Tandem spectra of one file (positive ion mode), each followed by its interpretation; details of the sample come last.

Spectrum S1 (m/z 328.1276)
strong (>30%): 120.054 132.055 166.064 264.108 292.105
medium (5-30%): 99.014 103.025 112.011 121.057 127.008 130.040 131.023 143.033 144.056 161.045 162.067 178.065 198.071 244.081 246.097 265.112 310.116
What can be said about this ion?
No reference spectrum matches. No formula scored well. Neutral losses: H2O to 310.116, 2 H2O to 292.105. Low-mass fragments fit 132.055 C7H6N3+, 130.040 C7H4N3+. It comes off at 35 s.

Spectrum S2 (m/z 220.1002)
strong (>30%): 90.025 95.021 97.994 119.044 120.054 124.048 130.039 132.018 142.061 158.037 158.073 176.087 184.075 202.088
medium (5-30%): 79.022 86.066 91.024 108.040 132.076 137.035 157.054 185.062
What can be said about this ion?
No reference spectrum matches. No formula scored well. Neutral losses: H2O + NH3 to 185.062. It comes off at 36 s.

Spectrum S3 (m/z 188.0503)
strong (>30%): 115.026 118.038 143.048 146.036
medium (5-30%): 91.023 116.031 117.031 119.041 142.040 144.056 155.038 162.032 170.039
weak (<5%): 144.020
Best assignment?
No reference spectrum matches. No formula scored well. Neutral losses: H2O to 170.039. It comes off at 37 s.

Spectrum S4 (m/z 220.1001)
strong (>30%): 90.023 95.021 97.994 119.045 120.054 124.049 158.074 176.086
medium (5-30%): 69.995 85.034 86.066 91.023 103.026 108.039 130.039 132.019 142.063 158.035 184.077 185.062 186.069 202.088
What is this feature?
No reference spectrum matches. No formula scored well. Neutral losses: H2O + NH3 to 185.062. It comes off at 39 s.

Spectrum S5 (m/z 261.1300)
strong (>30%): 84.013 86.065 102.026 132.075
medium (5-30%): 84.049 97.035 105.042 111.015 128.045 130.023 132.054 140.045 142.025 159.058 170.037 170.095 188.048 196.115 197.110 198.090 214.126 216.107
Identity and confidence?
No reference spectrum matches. No formula scored well. Neutral losses: CH3NO to 216.107. Low-mass fragments fit 140.045 C5H6N3O2+. It comes off at 44 s.

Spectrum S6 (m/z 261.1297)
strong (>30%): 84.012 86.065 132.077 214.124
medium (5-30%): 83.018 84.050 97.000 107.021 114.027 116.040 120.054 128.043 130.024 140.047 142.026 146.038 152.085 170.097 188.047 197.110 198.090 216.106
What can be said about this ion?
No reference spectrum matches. No formula scored well. It comes off at 46 s.

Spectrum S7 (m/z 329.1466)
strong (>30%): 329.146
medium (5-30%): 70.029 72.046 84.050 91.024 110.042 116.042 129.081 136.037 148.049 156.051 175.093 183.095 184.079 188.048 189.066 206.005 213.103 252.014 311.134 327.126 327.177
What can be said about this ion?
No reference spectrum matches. No formula scored well. Low-mass fragments fit 70.029 C3H4NO+. It comes off at 59 s.

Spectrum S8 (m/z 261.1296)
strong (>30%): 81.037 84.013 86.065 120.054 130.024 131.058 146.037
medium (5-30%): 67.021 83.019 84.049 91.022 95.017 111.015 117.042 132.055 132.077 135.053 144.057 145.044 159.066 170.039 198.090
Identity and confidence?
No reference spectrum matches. No formula scored well. It comes off at 63 s.

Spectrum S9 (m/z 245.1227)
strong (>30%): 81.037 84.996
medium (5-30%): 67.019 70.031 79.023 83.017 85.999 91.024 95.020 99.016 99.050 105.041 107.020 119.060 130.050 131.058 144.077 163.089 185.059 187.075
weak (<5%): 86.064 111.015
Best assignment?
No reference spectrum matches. No formula scored well. Low-mass fragments fit 130.050 C5H8NO3+. It comes off at 70 s.

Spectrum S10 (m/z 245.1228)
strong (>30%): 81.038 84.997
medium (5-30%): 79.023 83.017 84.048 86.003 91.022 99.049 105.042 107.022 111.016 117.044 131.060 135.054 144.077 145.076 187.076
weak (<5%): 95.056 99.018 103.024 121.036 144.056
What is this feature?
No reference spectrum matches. No formula scored well. It comes off at 72 s.

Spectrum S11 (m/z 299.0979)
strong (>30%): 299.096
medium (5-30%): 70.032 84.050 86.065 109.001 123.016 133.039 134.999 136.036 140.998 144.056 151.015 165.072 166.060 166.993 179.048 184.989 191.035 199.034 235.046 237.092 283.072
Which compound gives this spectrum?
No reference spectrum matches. No formula scored well. It comes off at 75 s.

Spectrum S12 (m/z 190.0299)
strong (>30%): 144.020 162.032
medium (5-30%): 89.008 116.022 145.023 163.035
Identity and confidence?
Reads as calcium adduct ion (CaC6H13NOCl+). (p = 0.62). It comes off at 80 s.

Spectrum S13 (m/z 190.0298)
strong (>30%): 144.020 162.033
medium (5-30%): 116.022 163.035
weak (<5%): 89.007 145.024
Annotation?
Reads as calcium adduct ion (CaC6H13NOCl+). (p = 0.62). It comes off at 84 s.

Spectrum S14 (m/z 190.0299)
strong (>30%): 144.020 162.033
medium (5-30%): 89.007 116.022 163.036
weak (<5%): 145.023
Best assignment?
Reads as calcium adduct ion (CaC6H13NOCl+). (p = 0.62). It comes off at 85 s.

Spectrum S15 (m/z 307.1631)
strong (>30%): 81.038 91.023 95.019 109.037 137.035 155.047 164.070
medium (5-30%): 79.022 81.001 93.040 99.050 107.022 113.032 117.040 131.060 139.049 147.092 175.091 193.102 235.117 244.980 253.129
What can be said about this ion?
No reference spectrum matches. No formula scored well. Low-mass fragments fit 139.049 C6H7N2O2+, 131.060 C8H7N2+. It comes off at 88 s.

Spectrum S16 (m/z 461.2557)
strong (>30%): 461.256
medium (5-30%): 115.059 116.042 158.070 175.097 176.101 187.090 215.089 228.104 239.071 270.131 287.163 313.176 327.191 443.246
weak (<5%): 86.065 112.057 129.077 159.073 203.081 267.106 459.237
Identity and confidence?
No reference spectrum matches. No formula scored well. It comes off at 106 s.

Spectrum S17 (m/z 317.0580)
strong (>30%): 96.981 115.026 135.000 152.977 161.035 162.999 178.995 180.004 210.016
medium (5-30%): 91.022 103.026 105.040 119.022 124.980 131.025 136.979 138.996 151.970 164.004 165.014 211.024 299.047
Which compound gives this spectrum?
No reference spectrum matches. No formula scored well. Neutral losses: H2O to 299.047. It comes off at 109 s.

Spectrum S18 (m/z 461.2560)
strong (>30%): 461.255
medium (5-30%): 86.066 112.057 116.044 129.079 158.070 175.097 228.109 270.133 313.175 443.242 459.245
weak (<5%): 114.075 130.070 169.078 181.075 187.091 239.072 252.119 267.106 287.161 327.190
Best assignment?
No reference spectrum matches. No formula scored well. It comes off at 109 s.

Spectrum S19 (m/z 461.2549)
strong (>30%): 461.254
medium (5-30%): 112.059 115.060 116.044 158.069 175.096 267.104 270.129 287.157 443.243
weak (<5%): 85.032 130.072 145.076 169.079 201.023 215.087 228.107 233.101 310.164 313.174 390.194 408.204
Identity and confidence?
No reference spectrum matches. No formula scored well. Neutral losses: H2O to 443.243. It comes off at 112 s.

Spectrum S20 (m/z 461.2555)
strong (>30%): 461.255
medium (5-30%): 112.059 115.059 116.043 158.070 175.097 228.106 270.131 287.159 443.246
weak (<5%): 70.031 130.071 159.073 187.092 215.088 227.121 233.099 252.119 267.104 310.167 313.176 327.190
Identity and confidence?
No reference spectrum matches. No formula scored well. Neutral losses: H2O to 443.246. It comes off at 125 s.

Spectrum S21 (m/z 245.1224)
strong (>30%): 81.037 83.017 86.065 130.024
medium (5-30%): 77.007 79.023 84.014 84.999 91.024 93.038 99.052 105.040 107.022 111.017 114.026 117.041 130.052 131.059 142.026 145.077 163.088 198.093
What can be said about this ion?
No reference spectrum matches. No formula scored well. It comes off at 127 s.

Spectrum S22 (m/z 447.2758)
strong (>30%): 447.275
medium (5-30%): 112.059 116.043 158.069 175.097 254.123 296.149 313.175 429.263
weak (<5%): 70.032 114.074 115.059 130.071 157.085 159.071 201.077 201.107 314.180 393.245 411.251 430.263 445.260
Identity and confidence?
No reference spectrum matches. No formula scored well. Neutral losses: H2O to 429.263, 3 H2O to 393.245. It comes off at 132 s.

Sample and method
Source: Atheniella adonia
Acquired on: impact HD
Sample: material: mushroom fruiting body tissue; extract: methanol; setting: wild collected, mushroom festival, rural
Study: Mount Pisgah Mushrooms 2019 Samples
MassIVE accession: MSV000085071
